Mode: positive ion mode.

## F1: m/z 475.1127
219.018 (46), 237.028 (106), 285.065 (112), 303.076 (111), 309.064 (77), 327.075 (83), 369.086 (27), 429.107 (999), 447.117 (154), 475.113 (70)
Likely metal adduct ion. (p = 0.62). It comes off at 3.2 min.

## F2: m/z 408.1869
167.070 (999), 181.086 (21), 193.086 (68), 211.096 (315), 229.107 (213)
[M+NH4]+ of C17H26O10; a weak lead is COc1cc(CC(O)CO)cc(OC)c1OC1OC(CO)C(O)C(O)C1O or something close to it. (p = 0.52). It comes off at 3.3 min.
Fragment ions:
  167.070: C9H11O3+
  193.086: C11H13O3+
  211.096: C11H15O4+
  229.107: C11H17O5+
Possible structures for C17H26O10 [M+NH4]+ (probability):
  45% COc1cc(CC(O)CO)cc(OC)c1OC1OC(CO)C(O)C(O)C1O
  10% Todatriol glucoside, COc1cc(CC(O)COC2OC(CO)C(O)C(O)C2O)cc(O)c1OC
  6% COc1cc(CC(O)COC2OC(CO)C(O)C(O)C2O)cc(OC)c1O
  39% none of these

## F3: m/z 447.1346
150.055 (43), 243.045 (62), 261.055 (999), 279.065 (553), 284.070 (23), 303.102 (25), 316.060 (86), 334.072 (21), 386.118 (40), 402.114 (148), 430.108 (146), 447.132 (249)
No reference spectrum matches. Ranked ion formulas (unconfirmed): C28H19N2O4+ 0.58; C23H24N2NaO4S+ 0.20; C25H20FN2O5+ 0.10. If C28H19N2O4+: main product ions: 430.108 C28H16NO4+, 402.114 C27H16NO3+, 386.118 C27H16NO2+, 316.060 C19H10NO4+, 279.065 C17H11O4+, 261.055 C17H9O3+, 150.055 C8H8NO2+. Losses from the precursor: NH3 to 430.108, CH3NO to 402.114. It comes off at 3.3 min.

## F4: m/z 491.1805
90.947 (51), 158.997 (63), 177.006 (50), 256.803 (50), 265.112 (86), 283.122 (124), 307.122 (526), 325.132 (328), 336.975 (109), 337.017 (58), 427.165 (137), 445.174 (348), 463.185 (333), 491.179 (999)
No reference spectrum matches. Ranked ion formulas (unconfirmed): C19H31N4O9S+ 0.15. Losses from the precursor: CO to 463.185, CH2O2 to 445.174, CH2O2 + H2O to 427.165. It comes off at 3.4 min.

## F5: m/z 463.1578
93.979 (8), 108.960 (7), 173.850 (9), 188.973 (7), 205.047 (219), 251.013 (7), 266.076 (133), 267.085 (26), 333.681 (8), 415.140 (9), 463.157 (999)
Tentatively COc1cc(C(O)C(CO)Oc2c(OC)cc(C(O)C(O)CO)cc2OC)ccc1O (C21H28O10, [M+Na]+). (p = 0.60). It comes off at 3.5 min.
Fragment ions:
  205.047: C9H10NaO4+
  266.076: C11H15NaO6+•
  267.085: C11H16NaO6+
  463.157: C21H28NaO10+ (precursor)
Possible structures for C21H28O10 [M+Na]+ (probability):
  60% COc1cc(C(O)C(CO)Oc2c(OC)cc(C(O)C(O)CO)cc2OC)ccc1O
  40% none of these

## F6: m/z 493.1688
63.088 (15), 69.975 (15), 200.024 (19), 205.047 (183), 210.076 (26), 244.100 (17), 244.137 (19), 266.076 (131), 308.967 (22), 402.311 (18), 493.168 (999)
Ion C22H30NaO11+, likely [M+Na]+ of C22H30O11; structure open. A better scan would help confirm this. (p = 0.91). It comes off at 3.5 min.
Fragment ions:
  205.047: C9H10NaO4+
  266.076: C11H15NaO6+•
  493.168: C22H30NaO11+ (precursor)
Possible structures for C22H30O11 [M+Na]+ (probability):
  16% COc1cc(C(O)C(CO)Oc2c(OC)cc(C(O)C(O)CO)cc2OC)cc(OC)c1O (in silico)
  84% none of these

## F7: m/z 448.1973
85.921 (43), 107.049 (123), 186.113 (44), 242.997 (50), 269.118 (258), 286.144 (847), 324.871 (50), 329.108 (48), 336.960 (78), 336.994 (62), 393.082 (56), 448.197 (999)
[M+H]+ of C23H29NO8; a weak lead is COc1cc2c(cc1O)C(Cc1ccc(OC3OC(CO)C(O)C(O)C3O)cc1)NCC2 or something close to it. Class: Isoquinolines and derivatives. (p = 0.52). It comes off at 3.7 min.
Fragment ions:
  107.049: C7H7O+
  186.113: C9H16NO3+
  269.118: C17H17O3+
  286.144: C17H20NO3+
  448.197: C23H30NO8+ (precursor)

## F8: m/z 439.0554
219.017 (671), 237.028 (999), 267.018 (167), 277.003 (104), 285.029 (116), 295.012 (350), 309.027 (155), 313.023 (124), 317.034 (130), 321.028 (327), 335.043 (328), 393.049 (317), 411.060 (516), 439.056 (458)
Likely metal adduct ion. (p = 0.61). It comes off at 3.7 min.

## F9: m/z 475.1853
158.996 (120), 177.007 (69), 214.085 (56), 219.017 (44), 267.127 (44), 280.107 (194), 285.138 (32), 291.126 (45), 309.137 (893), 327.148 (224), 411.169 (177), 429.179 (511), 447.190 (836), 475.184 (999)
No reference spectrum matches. Formula: undetermined. Losses from the precursor: CO to 447.190, CH2O2 to 429.179, CH2O2 + H2O to 411.169. It comes off at 3.8 min.

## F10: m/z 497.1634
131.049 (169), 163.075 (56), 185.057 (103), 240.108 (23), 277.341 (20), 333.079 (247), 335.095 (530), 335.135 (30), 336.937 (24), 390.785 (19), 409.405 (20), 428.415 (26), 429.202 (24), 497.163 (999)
Ion C21H30NaO12+, likely [M+Na]+ of C21H30O12; structure open. Class: Fatty Acyls. (p = 0.97). It comes off at 3.8 min.
Fragment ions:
  131.049: C9H7O+
  163.075: C10H11O2+
  185.057: C10H10NaO2+
  333.079: C11H18NaO10+
  335.095: C11H20NaO10+
  335.135: C14H23O9+
  497.163: C21H30NaO12+ (precursor)
Possible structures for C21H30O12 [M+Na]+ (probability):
  14% COc1cc(C=CCOC2OC(COC3OCC(O)(CO)C3O)C(O)C(O)C2O)ccc1O
  86% none of these

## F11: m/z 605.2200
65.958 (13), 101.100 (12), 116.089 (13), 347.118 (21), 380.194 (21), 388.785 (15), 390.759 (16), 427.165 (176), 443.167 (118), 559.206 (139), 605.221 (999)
Tentative composition C28H38NaO13+. A better scan would help confirm this. It comes off at 3.8 min.

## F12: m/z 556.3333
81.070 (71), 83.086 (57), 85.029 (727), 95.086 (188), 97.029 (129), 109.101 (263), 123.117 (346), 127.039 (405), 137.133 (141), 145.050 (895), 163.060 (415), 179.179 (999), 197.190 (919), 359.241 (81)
[M+NH4]+ of C25H46O12; a weak lead is CC(CCC1C(C)CC(OC2OC(CO)C(O)C(O)C2O)CC1(C)C)OC1OC(CO)C(O)C(O)C1O or something close to it. (p = 0.51). It comes off at 4.0 min.
Fragment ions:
  81.070: C6H9+
  83.086: C6H11+
  85.029: C4H5O2+
  95.086: C7H11+
  97.029: C5H5O2+
  109.101: C8H13+
  123.117: C9H15+
  127.039: C6H7O3+
  137.133: C10H17+
  145.050: C6H9O4+
  163.060: C6H11O5+
  179.179: C13H23+
  197.190: C13H25O+

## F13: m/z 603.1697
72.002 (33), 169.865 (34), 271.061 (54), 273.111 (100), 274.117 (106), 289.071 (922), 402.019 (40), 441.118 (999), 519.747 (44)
Tentative composition C29H31O14+. (p = 0.57). It comes off at 4.0 min.
Fragment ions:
  271.061: C15H11O5+
  273.111: C16H17O4+
  289.071: C15H13O6+
  441.118: C23H21O9+

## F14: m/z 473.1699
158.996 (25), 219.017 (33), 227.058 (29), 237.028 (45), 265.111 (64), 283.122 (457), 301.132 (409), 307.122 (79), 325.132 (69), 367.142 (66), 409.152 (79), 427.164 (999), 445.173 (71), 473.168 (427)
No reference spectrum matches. Ranked ion formulas (unconfirmed): C19H29N4O8S+ 0.11. Losses from the precursor: CH2O2 to 427.164. It comes off at 4.0 min.

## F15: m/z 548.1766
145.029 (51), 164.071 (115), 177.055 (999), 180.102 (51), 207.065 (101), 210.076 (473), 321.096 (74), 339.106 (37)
[M+H]+ of C26H29NO12; a weak lead is COC(=O)C1Cc2cc(O)c(OC3OC(CO)C(O)C(O)C3O)cc2N1C(=O)C=Cc1ccc(O)c(OC)c1 or something close to it. Class: Organooxygen compounds. (p = 0.51). It comes off at 4.0 min.
Fragment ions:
  145.029: C9H5O2+
  164.071: C9H10NO2+
  177.055: C10H9O3+
  180.102: C10H14NO2+
  207.065: C11H11O4+
  210.076: C10H12NO4+
  321.096: C16H17O7+

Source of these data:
Organism or sample type: Cinnamomum verum
Acquired on: Orbitrap Fusion
Setting: botanical garden, adult live plants
Material: leaf
Study: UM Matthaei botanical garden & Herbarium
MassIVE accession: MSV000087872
